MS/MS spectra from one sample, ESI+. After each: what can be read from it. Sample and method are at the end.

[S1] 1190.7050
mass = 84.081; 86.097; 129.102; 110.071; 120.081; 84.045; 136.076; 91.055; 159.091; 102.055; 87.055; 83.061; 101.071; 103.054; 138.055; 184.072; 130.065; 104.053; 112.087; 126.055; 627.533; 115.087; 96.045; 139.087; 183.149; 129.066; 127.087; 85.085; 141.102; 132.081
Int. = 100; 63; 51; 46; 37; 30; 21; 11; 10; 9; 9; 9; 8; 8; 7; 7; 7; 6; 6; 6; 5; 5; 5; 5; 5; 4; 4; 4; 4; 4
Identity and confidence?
Low-mass fragments fit 110.071 C5H8N3+, 86.097 C5H12N+, 84.081 C5H10N+. Elutes at 5.8 min.

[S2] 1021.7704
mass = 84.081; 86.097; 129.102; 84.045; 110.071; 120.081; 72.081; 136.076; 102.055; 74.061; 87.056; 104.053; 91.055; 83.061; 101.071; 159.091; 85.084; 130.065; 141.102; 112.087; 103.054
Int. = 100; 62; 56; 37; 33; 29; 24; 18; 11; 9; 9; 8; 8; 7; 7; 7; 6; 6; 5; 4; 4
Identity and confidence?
Low-mass fragments fit 86.097 C5H12N+, 84.081 C5H10N+, 84.045 C4H6NO+. Elutes at 5.9 min.

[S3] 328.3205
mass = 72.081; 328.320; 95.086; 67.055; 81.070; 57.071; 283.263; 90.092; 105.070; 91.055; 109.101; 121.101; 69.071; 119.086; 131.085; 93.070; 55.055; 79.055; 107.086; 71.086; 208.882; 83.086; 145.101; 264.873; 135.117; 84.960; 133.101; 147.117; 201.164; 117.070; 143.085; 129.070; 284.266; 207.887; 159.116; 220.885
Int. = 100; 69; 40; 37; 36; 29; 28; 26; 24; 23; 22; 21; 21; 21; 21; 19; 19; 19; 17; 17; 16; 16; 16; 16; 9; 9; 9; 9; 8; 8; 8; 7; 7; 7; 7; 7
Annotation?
Losses from the precursor: C2H7N to 283.263. Fragments: 95.086 C7H11+, 72.081 C4H10N+, 67.055 C5H7+. Likely formula C20H41NO2 ([M+H]+, ion C20H42NO2+). Elutes at 5.9 min.

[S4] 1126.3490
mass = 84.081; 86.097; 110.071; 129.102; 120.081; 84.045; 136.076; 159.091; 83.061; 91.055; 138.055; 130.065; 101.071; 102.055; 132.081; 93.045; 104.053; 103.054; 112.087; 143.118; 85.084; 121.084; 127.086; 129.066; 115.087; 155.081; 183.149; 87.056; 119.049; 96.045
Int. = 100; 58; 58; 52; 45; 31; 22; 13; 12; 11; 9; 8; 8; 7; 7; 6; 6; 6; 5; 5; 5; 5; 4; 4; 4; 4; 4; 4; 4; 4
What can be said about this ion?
Low-mass fragments fit 110.071 C5H8N3+, 86.097 C5H12N+, 84.081 C5H10N+. Elutes at 5.9 min.

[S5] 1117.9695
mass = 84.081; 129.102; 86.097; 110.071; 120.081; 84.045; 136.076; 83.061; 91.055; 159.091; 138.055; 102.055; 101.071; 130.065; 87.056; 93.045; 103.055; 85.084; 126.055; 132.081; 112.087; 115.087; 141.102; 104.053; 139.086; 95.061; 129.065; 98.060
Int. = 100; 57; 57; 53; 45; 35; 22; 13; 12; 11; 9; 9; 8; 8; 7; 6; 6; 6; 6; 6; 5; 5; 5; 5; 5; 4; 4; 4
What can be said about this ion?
Low-mass fragments fit 110.071 C5H8N3+, 86.097 C5H12N+, 84.081 C5H10N+. Elutes at 5.9 min.

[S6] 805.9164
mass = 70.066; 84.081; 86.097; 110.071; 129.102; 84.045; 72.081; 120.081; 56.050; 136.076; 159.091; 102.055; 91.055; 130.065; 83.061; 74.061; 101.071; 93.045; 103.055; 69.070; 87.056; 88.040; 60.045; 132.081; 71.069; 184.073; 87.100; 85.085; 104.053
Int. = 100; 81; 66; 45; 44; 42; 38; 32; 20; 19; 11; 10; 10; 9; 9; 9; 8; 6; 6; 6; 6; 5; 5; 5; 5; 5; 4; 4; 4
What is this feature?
Low-mass fragments fit 86.097 C5H12N+, 84.081 C5H10N+, 70.066 C4H8N+. Elutes at 5.9 min.

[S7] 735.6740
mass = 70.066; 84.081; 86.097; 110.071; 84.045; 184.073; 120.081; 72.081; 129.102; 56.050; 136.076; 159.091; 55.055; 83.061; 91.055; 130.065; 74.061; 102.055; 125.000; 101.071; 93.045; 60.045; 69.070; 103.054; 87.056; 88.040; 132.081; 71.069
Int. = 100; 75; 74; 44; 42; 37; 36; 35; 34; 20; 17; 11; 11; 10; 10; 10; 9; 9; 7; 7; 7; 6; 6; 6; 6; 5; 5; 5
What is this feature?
Low-mass fragments fit 86.097 C5H12N+, 84.081 C5H10N+, 70.066 C4H8N+. Elutes at 5.9 min.

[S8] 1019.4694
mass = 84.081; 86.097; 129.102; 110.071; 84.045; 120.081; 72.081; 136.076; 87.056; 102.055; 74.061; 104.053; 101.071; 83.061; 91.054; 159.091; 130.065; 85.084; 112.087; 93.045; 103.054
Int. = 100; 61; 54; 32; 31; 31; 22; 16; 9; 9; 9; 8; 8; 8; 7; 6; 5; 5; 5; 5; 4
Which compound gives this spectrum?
Low-mass fragments fit 110.071 C5H8N3+, 86.097 C5H12N+, 84.081 C5H10N+. Elutes at 6.0 min.

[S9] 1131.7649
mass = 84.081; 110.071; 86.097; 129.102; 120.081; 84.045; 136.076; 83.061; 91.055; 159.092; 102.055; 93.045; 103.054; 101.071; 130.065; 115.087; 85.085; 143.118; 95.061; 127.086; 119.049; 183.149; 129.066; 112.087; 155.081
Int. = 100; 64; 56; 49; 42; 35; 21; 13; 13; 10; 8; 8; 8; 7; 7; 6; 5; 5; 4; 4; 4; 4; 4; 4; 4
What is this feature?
Low-mass fragments fit 110.071 C5H8N3+, 86.097 C5H12N+, 84.081 C5H10N+. Elutes at 6.0 min.

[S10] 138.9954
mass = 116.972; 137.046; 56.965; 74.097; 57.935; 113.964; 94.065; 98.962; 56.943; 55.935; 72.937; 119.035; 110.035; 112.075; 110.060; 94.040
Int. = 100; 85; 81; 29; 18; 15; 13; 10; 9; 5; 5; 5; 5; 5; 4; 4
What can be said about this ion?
Likely inorganic or metal-containing ion. This scan alone may not settle the call. Elutes at 6.0 min.

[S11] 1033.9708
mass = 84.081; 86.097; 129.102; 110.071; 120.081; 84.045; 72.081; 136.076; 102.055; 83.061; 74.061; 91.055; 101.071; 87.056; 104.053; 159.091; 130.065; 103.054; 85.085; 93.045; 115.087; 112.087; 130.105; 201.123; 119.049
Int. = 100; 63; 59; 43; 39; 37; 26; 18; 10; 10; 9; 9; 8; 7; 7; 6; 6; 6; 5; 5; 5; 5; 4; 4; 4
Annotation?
Low-mass fragments fit 110.071 C5H8N3+, 86.097 C5H12N+, 84.081 C5H10N+. Elutes at 6.0 min.

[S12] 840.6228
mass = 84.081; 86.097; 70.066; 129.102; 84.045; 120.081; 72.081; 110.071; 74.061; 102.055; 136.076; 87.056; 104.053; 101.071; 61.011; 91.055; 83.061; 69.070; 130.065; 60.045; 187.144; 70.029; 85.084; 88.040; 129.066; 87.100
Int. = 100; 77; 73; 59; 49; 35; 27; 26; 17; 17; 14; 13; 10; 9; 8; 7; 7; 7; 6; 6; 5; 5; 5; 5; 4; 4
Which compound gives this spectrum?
Low-mass fragments fit 86.097 C5H12N+, 84.081 C5H10N+, 70.066 C4H8N+. Elutes at 6.1 min.

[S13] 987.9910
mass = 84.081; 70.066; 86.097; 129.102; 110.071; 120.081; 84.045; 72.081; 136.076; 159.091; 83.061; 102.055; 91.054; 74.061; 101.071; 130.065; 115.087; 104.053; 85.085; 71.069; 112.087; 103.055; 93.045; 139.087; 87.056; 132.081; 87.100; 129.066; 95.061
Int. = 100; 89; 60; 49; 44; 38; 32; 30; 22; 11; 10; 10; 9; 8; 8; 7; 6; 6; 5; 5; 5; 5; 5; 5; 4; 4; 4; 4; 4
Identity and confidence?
Low-mass fragments fit 86.097 C5H12N+, 84.081 C5H10N+, 70.066 C4H8N+. Elutes at 6.1 min.

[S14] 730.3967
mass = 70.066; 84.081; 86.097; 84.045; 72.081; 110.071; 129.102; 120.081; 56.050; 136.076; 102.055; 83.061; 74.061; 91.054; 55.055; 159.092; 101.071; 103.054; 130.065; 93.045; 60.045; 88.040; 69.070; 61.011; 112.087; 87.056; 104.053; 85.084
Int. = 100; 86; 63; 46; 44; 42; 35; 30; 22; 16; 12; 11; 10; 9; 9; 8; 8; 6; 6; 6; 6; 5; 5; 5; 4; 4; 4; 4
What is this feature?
Low-mass fragments fit 86.097 C5H12N+, 84.081 C5H10N+, 70.066 C4H8N+. Elutes at 6.1 min.

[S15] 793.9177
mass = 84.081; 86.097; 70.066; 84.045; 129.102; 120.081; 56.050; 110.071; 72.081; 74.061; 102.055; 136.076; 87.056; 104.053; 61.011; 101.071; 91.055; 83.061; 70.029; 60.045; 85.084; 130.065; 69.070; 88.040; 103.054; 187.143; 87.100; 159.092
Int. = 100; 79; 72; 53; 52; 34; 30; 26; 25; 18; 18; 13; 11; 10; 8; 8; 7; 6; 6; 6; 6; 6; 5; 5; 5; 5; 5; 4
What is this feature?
Low-mass fragments fit 86.097 C5H12N+, 84.081 C5H10N+, 70.066 C4H8N+. Elutes at 6.1 min.

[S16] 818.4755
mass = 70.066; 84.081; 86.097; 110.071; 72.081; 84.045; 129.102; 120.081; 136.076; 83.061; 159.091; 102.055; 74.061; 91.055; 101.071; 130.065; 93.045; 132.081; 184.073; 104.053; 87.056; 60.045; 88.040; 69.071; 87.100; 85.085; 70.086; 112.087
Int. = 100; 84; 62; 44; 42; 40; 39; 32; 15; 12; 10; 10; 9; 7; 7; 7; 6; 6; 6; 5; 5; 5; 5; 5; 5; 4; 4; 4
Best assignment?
Low-mass fragments fit 86.097 C5H12N+, 84.081 C5H10N+, 70.066 C4H8N+. Elutes at 6.1 min.

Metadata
Species: Mus musculus
Mass spectrometer: Q Exactive Plus
Preparation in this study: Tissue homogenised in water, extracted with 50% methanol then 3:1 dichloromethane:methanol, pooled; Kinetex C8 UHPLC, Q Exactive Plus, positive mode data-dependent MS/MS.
Strain: C3H/HeJ
Material: oesophagus
Treatment: infected, benznidazole
Method: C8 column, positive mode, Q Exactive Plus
Time: 17 days after infection
Health: acute Chagas disease
Data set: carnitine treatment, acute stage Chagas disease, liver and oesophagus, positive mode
